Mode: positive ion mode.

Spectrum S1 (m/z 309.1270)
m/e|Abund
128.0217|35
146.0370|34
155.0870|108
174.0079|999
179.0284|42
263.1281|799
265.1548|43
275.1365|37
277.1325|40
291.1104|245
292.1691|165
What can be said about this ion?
Ion formula C15H21N2O3S+; adduct and structure open. This scan alone may not settle the call. RT 162 s.

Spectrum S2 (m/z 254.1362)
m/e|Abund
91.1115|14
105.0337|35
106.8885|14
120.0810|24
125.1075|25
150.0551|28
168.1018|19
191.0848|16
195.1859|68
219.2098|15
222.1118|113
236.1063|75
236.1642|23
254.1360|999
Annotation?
Ion formula C11H21NNaO4+; adduct and structure open. Another ion of the same compound would help confirm this. RT 283 s.

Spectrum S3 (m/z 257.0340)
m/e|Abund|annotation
97.0050|26|CH6O3P+
111.0206|46|C2H8O3P+
117.0099|21|
147.0205|62|C5H8O3P+
149.0362|27|C5H10O3P+
161.0360|583|C6H10O3P+
163.0517|31|C6H12O3P+
179.0466|218|
257.0336|999|C7H15O6P2+ precursor
Identity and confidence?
Likely formula C7H14O6P2 ([M+H]+, ion C7H15O6P2+). (p = 0.84). RT 237 s.
Structure candidates for C7H14O6P2 [M+H]+, most likely first: COP1OCC2(CO1)COP(OC)OC2 0.10; CP1(=O)OCC2(CO1)COP(C)(=O)OC2 0.10; COC1OP(OC)OCC12COPOC2 0.05; none of these 0.75

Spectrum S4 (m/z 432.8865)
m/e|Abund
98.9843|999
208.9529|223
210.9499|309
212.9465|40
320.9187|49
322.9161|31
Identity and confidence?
Reads as inorganic or metal-containing ion. (p = 0.80). RT 300 s.

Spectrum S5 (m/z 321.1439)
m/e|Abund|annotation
146.9817|468|C2H5NaO4P+
165.0311|24|
195.0414|189|C6H12O5P+
203.0440|95|C6H13NaO4P+
221.0546|180|C6H15NaO5P+
321.1437|999|C12H27NaO6P+ precursor
Annotation?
[M+Na]+ of C12H27O6P, probably Bis(2-butoxyethyl) hydrogen phosphate, CCCCOCCOP(=O)(O)OCCOCCCC. (p = 0.80). RT 229 s.
Structure candidates for C12H27O6P [M+Na]+, most likely first: Bis(2-butoxyethyl) hydrogen phosphate, CCCCOCCOP(=O)(O)OCCOCCCC 0.80; none of these 0.20

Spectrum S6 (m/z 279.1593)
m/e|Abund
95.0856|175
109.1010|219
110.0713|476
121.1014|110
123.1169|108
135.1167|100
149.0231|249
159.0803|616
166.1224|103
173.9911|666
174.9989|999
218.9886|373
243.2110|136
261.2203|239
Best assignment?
Ion formula probably C16H23O4+. RT 248 s.

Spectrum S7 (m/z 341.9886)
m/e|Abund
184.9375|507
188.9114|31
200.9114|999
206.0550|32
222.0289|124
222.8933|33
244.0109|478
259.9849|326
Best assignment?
Reads as inorganic or metal-containing ion. (p = 0.80). RT 203 s.

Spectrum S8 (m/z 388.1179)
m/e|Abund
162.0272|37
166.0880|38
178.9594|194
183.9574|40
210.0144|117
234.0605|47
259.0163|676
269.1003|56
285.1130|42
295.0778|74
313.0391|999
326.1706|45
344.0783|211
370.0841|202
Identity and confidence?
Ion formula C15H22N3O7S+; adduct and structure open. This scan alone may not settle the call. RT 148 s.

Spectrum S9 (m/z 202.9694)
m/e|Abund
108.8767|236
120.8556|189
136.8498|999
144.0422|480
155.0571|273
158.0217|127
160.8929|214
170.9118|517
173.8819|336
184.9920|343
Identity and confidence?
Reads as inorganic or metal-containing ion. (p = 0.65). RT 195 s.

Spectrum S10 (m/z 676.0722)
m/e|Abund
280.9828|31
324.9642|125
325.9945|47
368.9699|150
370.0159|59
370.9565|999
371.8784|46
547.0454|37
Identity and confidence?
No formula scored well. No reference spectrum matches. RT 208 s.

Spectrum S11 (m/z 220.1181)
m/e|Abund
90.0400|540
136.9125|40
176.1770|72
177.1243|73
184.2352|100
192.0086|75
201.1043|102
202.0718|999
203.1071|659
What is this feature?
Ion formula probably C9H18NO5+. Much of the strong signal is not assigned to this ion. RT 154 s.

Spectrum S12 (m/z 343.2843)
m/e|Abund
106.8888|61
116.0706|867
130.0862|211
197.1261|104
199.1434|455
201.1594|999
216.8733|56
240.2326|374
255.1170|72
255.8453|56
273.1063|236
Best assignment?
Low-mass fragments fit 130.0862 C6H12NO2+, 116.0706 C5H10NO2+. No formula scored well. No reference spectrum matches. RT 266 s.

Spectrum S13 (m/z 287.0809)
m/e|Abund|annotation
177.0674|999|C7H14O3P+
269.1093|63|
287.0815|754|C9H21O6P2+ precursor
What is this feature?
Ion formula probably C9H21O6P2+. (p = 0.67). RT 257 s.
Structure candidates for C9H20O6P2 [M+H]+, most likely first: CCC1(COP(C)(=O)OC)COP(C)(=O)OC1 0.28; none of these 0.72

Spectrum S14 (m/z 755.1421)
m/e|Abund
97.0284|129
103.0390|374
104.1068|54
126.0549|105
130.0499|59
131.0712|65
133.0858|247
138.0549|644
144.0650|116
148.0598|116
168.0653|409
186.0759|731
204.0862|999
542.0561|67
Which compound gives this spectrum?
Low-mass fragments fit 144.0650 C6H10NO3+, 138.0549 C7H8NO2+, 133.0858 C6H13O3+, 130.0499 C5H8NO3+, 126.0549 C6H8NO2+, 104.1068 C5H14NO+, 103.0390 C4H7O3+, 97.0284 C5H5O2+. No formula scored well. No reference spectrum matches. RT 152 s.

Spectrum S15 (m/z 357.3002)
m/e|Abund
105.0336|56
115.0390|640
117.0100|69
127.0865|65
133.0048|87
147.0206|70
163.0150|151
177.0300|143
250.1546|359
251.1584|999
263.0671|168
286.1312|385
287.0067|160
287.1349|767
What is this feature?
Likely formula C21H40O4 ([M+H]+, ion C21H41O4+). RT 287 s.

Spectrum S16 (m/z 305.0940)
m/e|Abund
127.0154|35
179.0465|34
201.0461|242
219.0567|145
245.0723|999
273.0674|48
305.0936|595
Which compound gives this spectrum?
Precursor loses C2H4O2 to 245.0723. Formula candidates: C16H18O4P+ 0.76; C17H18ClO3+ 0.16. If right, neutral C16H17O4P, [M+H]+. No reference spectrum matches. RT 245 s.

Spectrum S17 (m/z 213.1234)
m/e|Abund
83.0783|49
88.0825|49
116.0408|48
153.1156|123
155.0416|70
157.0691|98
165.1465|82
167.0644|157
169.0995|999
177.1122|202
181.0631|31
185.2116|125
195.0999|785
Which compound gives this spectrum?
Ion formula C10H17N2O3+; adduct and structure open. This scan alone may not settle the call. Much of the strong signal is not assigned to this ion. RT 165 s.

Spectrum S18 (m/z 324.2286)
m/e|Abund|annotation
99.0807|84|C6H11O+
111.0550|36|
113.0711|464|C5H9N2O+
130.0975|70|C5H12N3O+
142.0976|999|C6H12N3O+
160.9020|34|
168.0768|49|C7H10N3O2+
170.0927|41|C7H12N3O2+
186.0874|520|C7H12N3O3+
193.1332|123|C11H17N2O+
195.1493|122|C11H19N2O+
210.1601|354|C11H20N3O+
212.1757|308|C11H22N3O+
254.1501|372|C12H20N3O3+
Identity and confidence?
Ion formula probably C17H30N3O3+. (p = 0.60). RT 311 s.

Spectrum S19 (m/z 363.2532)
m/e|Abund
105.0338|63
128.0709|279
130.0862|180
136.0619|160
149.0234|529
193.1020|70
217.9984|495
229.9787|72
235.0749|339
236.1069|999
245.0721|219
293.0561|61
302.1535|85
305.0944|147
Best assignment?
Low-mass fragments fit 136.0619 C5H6N5+, 130.0862 C6H12NO2+, 128.0709 C6H10NO2+. No formula scored well. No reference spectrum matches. RT 249 s.

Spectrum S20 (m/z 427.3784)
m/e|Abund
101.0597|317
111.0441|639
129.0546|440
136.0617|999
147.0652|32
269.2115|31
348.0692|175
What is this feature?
Low-mass fragments fit 136.0617 C5H6N5+, 129.0546 C6H9O3+, 111.0441 C6H7O2+, 101.0597 C5H9O2+. No formula scored well. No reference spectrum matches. RT 246 s.

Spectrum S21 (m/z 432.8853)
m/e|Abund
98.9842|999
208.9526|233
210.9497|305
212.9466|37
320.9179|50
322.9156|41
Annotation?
Reads as inorganic or metal-containing ion. (p = 0.80). RT 242 s.

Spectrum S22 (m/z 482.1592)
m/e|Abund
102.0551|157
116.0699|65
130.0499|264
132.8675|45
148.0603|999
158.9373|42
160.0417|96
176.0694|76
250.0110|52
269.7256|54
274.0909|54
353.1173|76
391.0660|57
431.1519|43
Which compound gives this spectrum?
Low-mass fragments fit 130.0499 C5H8NO3+, 102.0551 C4H8NO2+. No formula scored well. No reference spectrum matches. RT 157 s.

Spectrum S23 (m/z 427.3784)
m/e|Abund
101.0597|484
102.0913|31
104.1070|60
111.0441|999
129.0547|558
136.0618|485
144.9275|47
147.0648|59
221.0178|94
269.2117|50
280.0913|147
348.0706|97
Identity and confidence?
Low-mass fragments fit 136.0618 C5H6N5+, 129.0547 C6H9O3+, 111.0441 C6H7O2+, 104.1070 C5H14NO+, 101.0597 C5H9O2+. No formula scored well. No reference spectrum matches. RT 308 s.

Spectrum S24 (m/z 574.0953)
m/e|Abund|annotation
97.0286|88|C5H5O2+
136.0619|999|C5H6N5+
232.0829|32|
348.0704|171|
428.0370|170|C10H16N5O10P2+
What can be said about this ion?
Likely formula C16H25N5O14P2 ([M+H]+, ion C16H26N5O14P2+). (p = 1.00). RT 146 s.
Structure candidates for C16H25N5O14P2 [M+H]+, most likely first: CC1OC(OP(=O)(O)OP(=O)(O)OCC2OC(n3cnc4c(N)ncnc43)C(O)C2O)C(O)C(O)C1O 0.17; CC(OP(=O)(OCC1OC(n2cnc3c(N)ncnc32)C(O)C1O)OP(=O)(O)O)C(O)C(O)C(O)C=O 0.04; none of these 0.79

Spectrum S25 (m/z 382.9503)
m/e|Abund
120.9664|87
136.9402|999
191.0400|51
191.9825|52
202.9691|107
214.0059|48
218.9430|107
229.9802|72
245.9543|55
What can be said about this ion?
Reads as inorganic or metal-containing ion. (p = 0.80). RT 194 s.

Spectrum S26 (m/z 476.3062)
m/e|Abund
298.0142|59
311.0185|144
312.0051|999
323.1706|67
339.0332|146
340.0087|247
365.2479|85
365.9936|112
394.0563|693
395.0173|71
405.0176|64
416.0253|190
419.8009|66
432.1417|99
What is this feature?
Ion formula C20H46NO11+; adduct and structure open. This scan alone may not settle the call. Much of the strong signal is not assigned to this ion. RT 190 s.

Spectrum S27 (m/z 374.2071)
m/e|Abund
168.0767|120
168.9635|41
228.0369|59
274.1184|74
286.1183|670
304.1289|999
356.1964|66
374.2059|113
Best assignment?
Formula candidates: C20H28N3O4+ 0.80. If right, neutral C20H27N3O4, [M+H]+. Under C20H28N3O4+: main product ions: 356.1964 C20H26N3O3+, 304.1289 C15H18N3O4+, 286.1183 C15H16N3O3+, 274.1184 C14H16N3O3+, 168.0767 C7H10N3O2+. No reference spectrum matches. RT 276 s.

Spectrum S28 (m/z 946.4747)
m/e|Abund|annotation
287.1102|62|C11H20NaO7+
345.1520|39|
643.3443|145|C34H52NaO10+
703.3813|161|C40H56NaO9+
705.3987|51|C40H58NaO9+
721.3911|999|C40H58NaO10+
723.4080|97|
739.4017|125|C40H60NaO11+
765.3795|108|C41H58NaO12+
783.3895|82|
866.4645|74|C46H69NNaO13+
884.4745|206|
928.4634|160|C47H71NNaO16+
946.4766|150|C47H73NNaO17+ precursor
Identity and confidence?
[M+Na]+ of C47H73NO17; a weak lead is CC1C=CC=CC=CC=CC=CC=CC=CC(OC2OC(C)C(O)C(N)C2O)CC2OC(O)(CC(O)C(O)CCC(O)CC(O)CC(O)CC(=O)OC(C)C(C)C1O)CC(O)C2C(=O)O or something close to it. (p = 0.53). RT 278 s.
Structure candidates for C47H73NO17 [M+Na]+, most likely first: Amphotericin B, CC1C=CC=CC=CC=CC=CC=CC=CC(OC2OC(C)C(O)C(N)C2O)CC2OC(O)(CC(O)CC(O)C(O)CCC(O)CC(O)CC(=O)OC(C)C(C)C1O)CC(O)C2C(=O)O 0.30; CC1C=CC=CC=CC=CC=CC=CC=CC(OC2OC(C)C(O)C(N)C2O)CC2OC(O)(CC(O)C(O)CCC(O)CC(O)CC(O)CC(=O)OC(C)C(C)C1O)CC(O)C2C(=O)O 0.19; AmBiosone, CC1C=CC=CC=CC=CC=CC=CC=CC(OC2OC(C)C(O)C(N)C2O)CC2OC(O)(CC(O)CC(O)CCC(O)C(O)CC(O)CC(=O)OC(C)C(C)C1O)CC(O)C2C(=O)O 0.15; CC1C=CC=CC=CC=CC=CC=CC=CC(OC2OC(C)C(O)C(N)C2O)CC2OC(CC(O)C2C(=O)O)C(O)C(O)CC(O)C(O)CCC(O)CC(O)CC(=O)OC(C)C(C)C1O 0.04; none of these 0.32

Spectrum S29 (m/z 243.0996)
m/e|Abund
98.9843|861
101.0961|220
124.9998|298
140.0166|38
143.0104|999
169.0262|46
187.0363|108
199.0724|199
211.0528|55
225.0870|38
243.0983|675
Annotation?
Precursor loses C4H8 to 187.0363. Formula candidates: C8H20O6P+ 0.77; C13H16NaO3+ 0.15. If right, neutral C8H19O6P, [M+H]+. Under C8H20O6P+: fragments: 199.0724 C6H16O5P+, 187.0363 C4H12O6P+, 169.0262 C4H10O5P+, 143.0104 C2H8O5P+, 124.9998 C2H6O4P+, 101.0961 C6H13O+, 98.9843 H4O4P+. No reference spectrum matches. RT 158 s.

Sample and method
Species: Homo sapiens
Acquired on: LTQ Orbitrap Velos
Sample metadata: material: cultured lung cells, lipid extract; time: 36 h; method: lipidomics LC-MS/MS, positive mode, C18 column, LTQ Orbitrap Velos; strain: Calu-3; treatment: mock infection; extract: MPLEx chloroform/methanol, organic phase (lipids)
Project: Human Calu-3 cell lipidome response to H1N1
